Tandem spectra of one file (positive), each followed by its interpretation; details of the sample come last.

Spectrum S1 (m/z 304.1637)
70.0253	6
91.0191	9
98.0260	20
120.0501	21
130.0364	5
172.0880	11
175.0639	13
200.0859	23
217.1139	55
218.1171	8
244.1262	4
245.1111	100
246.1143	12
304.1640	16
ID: Probably not a sample metabolite as such: magnesium adduct ion, MgC14H29O3Cl+. A better scan would help confirm this. RT 1.0 min.

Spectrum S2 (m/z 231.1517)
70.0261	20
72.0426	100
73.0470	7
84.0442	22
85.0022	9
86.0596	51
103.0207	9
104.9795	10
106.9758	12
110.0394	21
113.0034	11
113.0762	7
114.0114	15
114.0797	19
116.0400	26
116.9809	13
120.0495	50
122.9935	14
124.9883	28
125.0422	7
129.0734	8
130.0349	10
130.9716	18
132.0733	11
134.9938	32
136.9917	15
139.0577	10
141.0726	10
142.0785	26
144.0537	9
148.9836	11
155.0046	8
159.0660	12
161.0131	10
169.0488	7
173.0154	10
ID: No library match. No confident formula. By mass alone: 86.0596 C4H8NO+, 84.0442 C4H6NO+. Possible markers: 84.0442 (glutamate or glutamine fragment). RT 1.0 min.

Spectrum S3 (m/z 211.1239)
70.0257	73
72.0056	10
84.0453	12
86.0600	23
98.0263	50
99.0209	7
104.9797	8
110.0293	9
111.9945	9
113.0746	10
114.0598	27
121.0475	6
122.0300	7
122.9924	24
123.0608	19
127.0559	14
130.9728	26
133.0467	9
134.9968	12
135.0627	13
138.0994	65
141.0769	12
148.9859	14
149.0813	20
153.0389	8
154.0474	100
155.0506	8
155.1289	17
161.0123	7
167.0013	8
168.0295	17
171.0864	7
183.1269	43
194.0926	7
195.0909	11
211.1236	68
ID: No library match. No confident formula. RT 1.0 min.

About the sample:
Source given for the study: Skin microbe isolates
MS platform: impact HD
Preparation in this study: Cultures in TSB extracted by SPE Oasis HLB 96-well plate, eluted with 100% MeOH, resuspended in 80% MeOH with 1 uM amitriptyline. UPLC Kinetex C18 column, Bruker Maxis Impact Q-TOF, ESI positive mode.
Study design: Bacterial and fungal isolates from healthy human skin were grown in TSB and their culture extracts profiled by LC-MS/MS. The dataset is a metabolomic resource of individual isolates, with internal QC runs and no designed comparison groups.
Material: culture extract of skin isolate
Extract: SPE HLB, 100% MeOH elution
Medium: TSB
Setting: human skin isolate
Title: Human Skin Microbiome Isolates
